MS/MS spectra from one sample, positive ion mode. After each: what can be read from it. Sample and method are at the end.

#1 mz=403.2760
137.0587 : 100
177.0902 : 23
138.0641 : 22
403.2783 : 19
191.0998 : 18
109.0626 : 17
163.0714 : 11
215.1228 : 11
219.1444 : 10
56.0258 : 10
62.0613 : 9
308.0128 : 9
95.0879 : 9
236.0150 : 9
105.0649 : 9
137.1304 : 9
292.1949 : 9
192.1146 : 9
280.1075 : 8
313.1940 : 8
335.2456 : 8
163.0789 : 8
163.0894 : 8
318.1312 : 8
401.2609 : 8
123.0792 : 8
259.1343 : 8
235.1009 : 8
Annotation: By mass alone: 105.0649 C3H9N2O2+. Observed at 12.4 min.

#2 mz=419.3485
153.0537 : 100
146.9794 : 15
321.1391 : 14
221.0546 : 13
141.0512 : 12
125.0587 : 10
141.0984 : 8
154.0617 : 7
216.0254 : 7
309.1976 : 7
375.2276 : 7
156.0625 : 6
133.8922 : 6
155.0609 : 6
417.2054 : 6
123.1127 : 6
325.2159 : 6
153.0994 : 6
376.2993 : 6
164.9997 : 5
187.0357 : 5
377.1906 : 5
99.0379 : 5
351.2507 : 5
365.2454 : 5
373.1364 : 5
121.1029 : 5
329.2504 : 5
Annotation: Ion formula probably C27H47O3+. A better scan would help confirm this. Confidence 0.66. Observed at 14.3 min.
Peaks: 125.0587 C7H9O2+ | 153.0537 C8H9O3+

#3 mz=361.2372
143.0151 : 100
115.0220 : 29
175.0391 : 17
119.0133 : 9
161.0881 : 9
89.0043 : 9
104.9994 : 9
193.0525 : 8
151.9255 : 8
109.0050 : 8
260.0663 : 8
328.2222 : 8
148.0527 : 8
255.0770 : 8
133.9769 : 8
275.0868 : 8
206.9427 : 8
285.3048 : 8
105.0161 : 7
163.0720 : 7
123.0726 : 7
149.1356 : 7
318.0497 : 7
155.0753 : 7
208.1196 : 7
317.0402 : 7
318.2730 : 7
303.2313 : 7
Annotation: Ion formula probably C22H33O4+. Much of the strong signal is not assigned to this ion. Observed at 12.7 min.

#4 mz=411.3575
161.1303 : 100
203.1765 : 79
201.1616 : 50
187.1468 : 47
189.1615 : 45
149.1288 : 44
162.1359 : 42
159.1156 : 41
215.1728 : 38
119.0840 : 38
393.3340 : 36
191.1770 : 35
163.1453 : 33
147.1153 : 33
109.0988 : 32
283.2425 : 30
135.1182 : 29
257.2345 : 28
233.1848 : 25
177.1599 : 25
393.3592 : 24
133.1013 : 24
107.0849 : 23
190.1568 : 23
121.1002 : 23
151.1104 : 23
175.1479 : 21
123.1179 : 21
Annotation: By mass alone: 133.1013 C10H13+, 123.1179 C9H15+, 107.0849 C8H11+. Observed at 12.0 min.

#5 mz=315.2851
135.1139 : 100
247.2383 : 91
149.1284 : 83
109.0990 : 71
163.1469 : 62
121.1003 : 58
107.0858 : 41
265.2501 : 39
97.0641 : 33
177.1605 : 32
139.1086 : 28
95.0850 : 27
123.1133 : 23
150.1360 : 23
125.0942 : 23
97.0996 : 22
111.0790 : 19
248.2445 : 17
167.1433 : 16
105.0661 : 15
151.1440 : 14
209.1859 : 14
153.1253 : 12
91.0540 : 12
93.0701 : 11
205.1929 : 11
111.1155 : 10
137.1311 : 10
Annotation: By mass alone: 111.1155 C8H15+, 107.0858 C8H11+, 97.0996 C7H13+, 95.0850 C7H11+, 93.0701 C7H9+, 91.0540 C7H7+. Observed at 12.0 min.

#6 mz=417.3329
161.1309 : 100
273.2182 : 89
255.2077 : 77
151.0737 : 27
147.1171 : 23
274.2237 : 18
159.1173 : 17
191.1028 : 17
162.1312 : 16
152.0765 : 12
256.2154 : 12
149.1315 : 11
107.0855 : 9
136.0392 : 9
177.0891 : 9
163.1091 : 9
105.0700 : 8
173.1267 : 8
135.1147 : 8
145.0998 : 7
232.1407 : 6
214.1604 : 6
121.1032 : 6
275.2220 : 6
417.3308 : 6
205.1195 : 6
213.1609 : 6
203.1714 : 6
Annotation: Composition C27H45O3+; not identified further. A better scan would help confirm this. Much of the strong signal is not assigned to this ion. Observed at 12.8 min.

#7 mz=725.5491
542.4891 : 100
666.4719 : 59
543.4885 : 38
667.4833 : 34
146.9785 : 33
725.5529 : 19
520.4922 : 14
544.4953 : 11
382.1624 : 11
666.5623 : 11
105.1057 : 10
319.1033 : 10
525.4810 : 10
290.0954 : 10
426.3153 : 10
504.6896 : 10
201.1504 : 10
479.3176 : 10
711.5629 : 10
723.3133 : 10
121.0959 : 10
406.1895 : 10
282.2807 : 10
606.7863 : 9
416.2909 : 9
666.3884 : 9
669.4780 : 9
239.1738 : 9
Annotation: Mass differences fit C3H9N to 666.4719. By mass alone: 121.0959 C4H13N2O2+. Observed at 12.9 min.

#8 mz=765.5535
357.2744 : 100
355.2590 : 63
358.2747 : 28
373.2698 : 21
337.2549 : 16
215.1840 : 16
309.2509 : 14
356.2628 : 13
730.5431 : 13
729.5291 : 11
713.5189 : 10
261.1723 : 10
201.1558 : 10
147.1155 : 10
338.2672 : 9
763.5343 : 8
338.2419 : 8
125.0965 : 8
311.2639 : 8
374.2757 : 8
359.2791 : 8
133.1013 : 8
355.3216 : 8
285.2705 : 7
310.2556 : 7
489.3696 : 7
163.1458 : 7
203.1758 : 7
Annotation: Mass differences fit 2 H2O to 729.5291. By mass alone: 133.1013 C10H13+. Observed at 12.8 min.

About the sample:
The study covers: Homo sapiens, Rattus norvegicus
Acquired on: maXis
Preparation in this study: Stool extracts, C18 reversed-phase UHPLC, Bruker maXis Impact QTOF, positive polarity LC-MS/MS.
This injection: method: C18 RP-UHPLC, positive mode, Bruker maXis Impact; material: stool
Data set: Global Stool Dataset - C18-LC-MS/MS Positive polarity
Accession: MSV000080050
